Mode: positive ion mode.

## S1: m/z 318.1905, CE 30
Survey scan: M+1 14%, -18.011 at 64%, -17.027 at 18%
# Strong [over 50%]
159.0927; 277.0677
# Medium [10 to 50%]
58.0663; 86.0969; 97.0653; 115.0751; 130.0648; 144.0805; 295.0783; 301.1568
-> Tentative composition C15H28NO6+. A better scan would help confirm this. Some main peaks are unassigned, so the spectrum may be mixed. RT = 501 s

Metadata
Source: Homo sapiens
Mass spectrometer: Agilent 6545 QTOF
Preparation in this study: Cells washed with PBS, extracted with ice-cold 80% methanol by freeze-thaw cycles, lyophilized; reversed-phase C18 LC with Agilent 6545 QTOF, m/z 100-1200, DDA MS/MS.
Sample metadata: strain: MDA-MB-231; material: breast cancer cells; extract: 80% methanol; genotype: control (empty vector); chromatography: Reversed phase; Agilent InfityLab Poroshell 120 SB-C18 (100 x 2.1mm, 2.7um)
Project: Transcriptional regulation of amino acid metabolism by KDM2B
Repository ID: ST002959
